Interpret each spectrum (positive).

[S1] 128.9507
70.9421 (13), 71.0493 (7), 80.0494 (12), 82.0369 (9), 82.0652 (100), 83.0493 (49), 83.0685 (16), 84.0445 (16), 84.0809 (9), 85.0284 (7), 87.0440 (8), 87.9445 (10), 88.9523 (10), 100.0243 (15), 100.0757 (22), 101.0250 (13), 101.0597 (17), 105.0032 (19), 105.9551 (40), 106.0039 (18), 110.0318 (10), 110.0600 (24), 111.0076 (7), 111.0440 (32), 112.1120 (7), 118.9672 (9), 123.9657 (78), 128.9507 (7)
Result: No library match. No formula scored well. Eluted at 206 s.

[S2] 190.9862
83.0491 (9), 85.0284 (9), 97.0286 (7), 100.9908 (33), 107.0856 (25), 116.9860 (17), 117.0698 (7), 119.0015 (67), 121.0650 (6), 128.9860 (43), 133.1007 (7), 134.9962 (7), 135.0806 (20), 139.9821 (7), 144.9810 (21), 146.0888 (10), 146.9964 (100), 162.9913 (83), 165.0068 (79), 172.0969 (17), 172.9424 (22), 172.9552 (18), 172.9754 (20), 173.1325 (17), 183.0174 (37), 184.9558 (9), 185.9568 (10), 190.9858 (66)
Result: Likely calcium adduct ion: CaC4H7O6+. Eluted at 206 s.

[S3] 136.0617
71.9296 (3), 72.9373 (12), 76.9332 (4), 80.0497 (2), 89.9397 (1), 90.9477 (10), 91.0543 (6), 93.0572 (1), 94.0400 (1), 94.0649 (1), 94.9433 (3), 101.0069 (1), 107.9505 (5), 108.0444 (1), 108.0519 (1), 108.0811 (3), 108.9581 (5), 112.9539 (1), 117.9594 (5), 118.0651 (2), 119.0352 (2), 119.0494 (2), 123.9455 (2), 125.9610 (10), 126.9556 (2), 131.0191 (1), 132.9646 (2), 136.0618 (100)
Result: Best ion formula, uncertain: C5H6N5+. Eluted at 206 s.

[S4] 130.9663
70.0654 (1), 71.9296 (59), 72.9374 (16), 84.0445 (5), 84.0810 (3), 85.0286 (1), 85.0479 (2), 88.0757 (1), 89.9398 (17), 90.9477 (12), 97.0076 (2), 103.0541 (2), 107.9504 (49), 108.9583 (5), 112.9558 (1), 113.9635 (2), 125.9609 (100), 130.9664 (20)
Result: Likely inorganic or metal-containing ion. Eluted at 207 s.

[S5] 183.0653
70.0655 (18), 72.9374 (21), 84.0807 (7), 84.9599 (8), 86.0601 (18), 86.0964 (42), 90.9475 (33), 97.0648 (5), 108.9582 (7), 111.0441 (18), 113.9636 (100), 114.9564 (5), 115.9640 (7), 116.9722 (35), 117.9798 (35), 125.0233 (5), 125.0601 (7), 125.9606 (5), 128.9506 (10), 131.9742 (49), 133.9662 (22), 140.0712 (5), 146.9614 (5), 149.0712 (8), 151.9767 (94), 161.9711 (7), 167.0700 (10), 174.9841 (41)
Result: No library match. No formula scored well. Fragments with one fitting formula: 125.0601 C7H9O2+, 125.0233 C6H5O3+, 111.0441 C6H7O2+, 97.0648 C6H9O+. Eluted at 208 s.

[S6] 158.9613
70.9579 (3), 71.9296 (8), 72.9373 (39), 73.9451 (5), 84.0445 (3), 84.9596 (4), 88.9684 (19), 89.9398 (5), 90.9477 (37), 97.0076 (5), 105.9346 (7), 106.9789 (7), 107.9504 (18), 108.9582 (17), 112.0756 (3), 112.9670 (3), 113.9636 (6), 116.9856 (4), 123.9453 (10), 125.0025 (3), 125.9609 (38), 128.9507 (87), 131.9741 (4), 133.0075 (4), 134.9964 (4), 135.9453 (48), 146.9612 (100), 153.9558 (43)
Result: Likely inorganic or metal-containing ion. Eluted at 209 s.

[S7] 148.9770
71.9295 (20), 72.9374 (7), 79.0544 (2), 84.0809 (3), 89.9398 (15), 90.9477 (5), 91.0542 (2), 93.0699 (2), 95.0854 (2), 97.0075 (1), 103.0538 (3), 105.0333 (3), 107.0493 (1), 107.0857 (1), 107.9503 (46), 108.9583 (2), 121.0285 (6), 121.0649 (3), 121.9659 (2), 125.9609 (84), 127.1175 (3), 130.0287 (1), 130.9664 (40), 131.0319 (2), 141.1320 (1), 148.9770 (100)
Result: Likely iron adduct ion: FeC2H7NO3+. Eluted at 210 s.

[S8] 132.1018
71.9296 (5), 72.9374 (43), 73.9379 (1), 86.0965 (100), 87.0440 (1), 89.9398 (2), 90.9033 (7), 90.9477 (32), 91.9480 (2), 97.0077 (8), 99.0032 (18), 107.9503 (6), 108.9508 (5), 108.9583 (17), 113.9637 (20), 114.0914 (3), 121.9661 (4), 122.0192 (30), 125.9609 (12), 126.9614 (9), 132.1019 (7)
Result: Tentatively Leucine, CC(C)CC(N)C(=O)O or a related isomer (C6H13NO2, [M+H]+). Much of the strong signal is not assigned to this ion. Eluted at 210 s.

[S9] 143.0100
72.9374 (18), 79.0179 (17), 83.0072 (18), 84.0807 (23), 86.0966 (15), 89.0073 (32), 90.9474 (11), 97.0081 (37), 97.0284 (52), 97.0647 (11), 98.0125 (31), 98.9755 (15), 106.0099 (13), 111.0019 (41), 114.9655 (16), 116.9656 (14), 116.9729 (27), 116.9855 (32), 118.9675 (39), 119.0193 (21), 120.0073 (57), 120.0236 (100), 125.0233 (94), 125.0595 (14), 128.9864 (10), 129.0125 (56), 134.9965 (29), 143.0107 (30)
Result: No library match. No formula scored well. Fragments with one fitting formula: 79.0179 C5H3O+. Eluted at 211 s.

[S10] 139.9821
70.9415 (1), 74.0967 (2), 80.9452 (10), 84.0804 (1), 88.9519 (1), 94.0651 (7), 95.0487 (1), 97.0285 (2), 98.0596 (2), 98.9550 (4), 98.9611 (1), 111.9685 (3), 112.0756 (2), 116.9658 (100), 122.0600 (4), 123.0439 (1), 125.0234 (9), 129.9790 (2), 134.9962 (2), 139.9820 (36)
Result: Likely inorganic or metal-containing ion. Eluted at 213 s.

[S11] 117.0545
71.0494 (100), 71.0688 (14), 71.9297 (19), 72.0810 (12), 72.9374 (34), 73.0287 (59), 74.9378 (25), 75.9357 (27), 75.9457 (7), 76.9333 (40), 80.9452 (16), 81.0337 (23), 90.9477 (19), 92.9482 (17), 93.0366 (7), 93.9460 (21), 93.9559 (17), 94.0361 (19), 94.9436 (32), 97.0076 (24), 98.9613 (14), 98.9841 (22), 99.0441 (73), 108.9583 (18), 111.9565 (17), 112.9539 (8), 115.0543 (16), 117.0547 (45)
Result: Ion C5H9O3+, likely [M+H]+ of C5H8O3; structure open. Eluted at 217 s.

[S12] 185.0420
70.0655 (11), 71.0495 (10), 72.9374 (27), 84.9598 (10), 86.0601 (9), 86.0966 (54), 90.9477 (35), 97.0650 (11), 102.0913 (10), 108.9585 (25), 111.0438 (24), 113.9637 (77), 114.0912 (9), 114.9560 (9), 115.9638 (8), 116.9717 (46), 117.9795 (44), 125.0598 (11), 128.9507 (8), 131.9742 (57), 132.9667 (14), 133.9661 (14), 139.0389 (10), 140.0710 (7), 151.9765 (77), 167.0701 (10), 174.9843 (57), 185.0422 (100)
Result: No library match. No formula scored well. Fragments with one fitting formula: 71.0495 C4H7O+. Eluted at 219 s.

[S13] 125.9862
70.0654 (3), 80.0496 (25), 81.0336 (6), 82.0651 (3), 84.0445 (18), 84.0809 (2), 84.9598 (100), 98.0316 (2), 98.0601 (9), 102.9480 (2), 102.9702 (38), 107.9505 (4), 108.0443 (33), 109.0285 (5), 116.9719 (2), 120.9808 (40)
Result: Likely calcium adduct ion: CaC3H4NO2+. Eluted at 222 s.

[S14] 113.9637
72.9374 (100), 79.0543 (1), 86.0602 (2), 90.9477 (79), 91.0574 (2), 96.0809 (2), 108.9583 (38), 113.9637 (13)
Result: Likely iron adduct ion: FeC2H4NO+. Eluted at 226 s.

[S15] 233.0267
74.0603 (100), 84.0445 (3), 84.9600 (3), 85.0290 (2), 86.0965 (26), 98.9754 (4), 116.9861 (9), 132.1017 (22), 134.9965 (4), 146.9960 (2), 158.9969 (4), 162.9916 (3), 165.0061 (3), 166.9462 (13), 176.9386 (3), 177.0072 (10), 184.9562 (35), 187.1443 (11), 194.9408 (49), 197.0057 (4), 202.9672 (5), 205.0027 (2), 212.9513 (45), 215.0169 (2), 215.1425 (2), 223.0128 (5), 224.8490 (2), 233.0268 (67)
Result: Likely calcium adduct ion: CaC6H13N2O3S+. Eluted at 228 s.

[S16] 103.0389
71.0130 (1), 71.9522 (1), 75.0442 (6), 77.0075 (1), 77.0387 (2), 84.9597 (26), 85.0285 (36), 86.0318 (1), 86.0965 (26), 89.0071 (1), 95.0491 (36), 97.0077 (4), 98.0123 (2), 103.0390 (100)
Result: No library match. No formula scored well. Precursor loses H2O to 85.0285, CO to 75.0442. Fragments with one fitting formula: 85.0285 C4H5O2+, 75.0442 C3H7O2+. Eluted at 230 s.

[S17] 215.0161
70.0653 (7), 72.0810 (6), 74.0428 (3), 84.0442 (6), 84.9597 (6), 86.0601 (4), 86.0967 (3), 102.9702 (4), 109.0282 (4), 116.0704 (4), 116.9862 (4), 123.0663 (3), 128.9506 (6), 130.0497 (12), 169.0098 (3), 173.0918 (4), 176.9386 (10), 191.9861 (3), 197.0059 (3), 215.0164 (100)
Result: Likely inorganic or metal-containing ion. A better scan would help confirm this. Eluted at 230 s.

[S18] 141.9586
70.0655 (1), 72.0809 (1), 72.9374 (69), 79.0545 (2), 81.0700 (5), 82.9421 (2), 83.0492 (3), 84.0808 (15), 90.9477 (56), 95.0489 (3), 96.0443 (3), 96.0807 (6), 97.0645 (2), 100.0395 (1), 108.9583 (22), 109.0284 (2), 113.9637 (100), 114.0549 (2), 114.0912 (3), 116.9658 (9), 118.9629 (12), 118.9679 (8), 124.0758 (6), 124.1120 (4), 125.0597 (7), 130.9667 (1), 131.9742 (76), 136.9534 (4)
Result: Likely inorganic or metal-containing ion. Eluted at 232 s.

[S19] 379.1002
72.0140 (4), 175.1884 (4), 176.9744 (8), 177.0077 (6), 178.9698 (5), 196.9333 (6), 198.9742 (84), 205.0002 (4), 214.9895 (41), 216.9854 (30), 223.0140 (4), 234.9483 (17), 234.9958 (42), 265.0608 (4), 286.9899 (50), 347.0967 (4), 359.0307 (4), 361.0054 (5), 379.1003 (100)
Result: Best ion formula, uncertain: C13H24KO10+. Another ion of the same compound would help confirm this. Much of the strong signal is not assigned to this ion. Eluted at 233 s.

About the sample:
Source: Solanum lycopersicum
MS platform: Q Exactive
Preparation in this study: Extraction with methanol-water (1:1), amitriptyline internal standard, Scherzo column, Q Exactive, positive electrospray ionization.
Extract: methanol-water (1:1)
Time: 2 days post planting
Method: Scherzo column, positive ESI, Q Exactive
Material: Seedling
Data set: Tomato Endophyte Positive Mode
Keywords: Tomato, Endophyte
